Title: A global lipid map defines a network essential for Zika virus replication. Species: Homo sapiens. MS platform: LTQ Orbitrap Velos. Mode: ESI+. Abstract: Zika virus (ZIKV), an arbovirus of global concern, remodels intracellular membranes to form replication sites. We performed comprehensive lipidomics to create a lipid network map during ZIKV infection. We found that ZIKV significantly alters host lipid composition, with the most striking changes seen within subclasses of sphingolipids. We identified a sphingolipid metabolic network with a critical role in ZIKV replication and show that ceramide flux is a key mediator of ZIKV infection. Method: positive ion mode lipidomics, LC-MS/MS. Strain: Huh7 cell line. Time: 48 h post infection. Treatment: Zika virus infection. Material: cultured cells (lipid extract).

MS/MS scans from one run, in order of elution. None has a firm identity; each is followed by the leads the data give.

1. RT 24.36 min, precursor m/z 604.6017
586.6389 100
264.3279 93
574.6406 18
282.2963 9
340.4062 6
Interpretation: The ion is C40H78NO2+. This scan alone may not settle the call. Much of the strong signal is not assigned to this ion.

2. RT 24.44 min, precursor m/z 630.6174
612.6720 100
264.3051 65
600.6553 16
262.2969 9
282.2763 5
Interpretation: The ion is C42H80NO2+. This scan alone may not settle the call. Much of the strong signal is not assigned to this ion.

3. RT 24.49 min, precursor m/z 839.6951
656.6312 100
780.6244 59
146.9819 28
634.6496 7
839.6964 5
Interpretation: Ion C47H97N2NaO6P+, likely [M+Na]+ of C47H97N2O6P; structure open.
Peak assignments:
- 146.9819: C2H5NaO4P+
- 634.6496: C42H84NO2+
- 780.6244: C44H88NNaO6P+ loss of C3H9N
- 839.6964: C47H97N2NaO6P+ precursor

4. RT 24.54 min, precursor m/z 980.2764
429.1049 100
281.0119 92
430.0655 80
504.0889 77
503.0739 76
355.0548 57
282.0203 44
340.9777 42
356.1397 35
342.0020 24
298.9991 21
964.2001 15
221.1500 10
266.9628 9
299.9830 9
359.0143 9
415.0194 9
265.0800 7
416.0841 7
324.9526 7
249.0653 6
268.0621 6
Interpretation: Reads as siloxane background ion. This scan alone may not settle the call.

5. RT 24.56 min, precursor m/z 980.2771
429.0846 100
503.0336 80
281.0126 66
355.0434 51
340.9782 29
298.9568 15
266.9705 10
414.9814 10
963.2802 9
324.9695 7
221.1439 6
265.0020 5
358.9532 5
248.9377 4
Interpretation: Reads as siloxane background ion. This scan alone may not settle the call.

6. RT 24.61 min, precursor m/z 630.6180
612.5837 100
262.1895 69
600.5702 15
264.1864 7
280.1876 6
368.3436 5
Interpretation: Tentatively the lipid Cer 42:2;O2 (C42H81NO3, [M+H-H2O]+). This scan alone may not settle the call.
Peak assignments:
- 600.5702: C40H74NO2+ loss of C2H6
- 612.5837: C42H76O2+•

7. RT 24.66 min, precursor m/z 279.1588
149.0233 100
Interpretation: Ion C16H23O4+, likely [M+H]+ of C16H22O4; structure open. Likely class: Benzene and substituted derivatives. This scan alone may not settle the call.
Peak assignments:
- 149.0233: C8H5O3+ loss of C8H18O
Structure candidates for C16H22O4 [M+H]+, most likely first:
- Diisobutyl phthalate, CC(C)COC(=O)c1ccccc1C(=O)OCC(C)C: 0.27
- Dibutyl phthalate, CCCCOC(=O)c1ccccc1C(=O)OCCCC: 0.07
- Octyl hydrogen phthalate, CCCCCCCCOC(=O)c1ccccc1C(=O)O: 0.06
- not listed: 0.60

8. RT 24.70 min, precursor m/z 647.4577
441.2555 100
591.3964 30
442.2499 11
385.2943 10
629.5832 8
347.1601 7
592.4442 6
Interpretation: Ion C42H64O3P+, likely [M+H]+ of C42H63O3P; structure open. Likely class: Benzene and substituted derivatives. This scan alone may not settle the call.
Peak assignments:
- 441.2555: C27H38O3P+
- 591.3964: C38H56O3P+ loss of C4H8
Structure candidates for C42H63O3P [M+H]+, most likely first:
- Irgafos 168, CC(C)(C)c1ccc(OP(Oc2ccc(C(C)(C)C)cc2C(C)(C)C)Oc2ccc(C(C)(C)C)cc2C(C)(C)C)c(C(C)(C)C)c1: 0.38
- tris(3,5-ditert-butylphenyl) phosphite, CC(C)(C)c1cc(OP(Oc2cc(C(C)(C)C)cc(C(C)(C)C)c2)Oc2cc(C(C)(C)C)cc(C(C)(C)C)c2)cc(C(C)(C)C)c1: 0.03
- not listed: 0.59
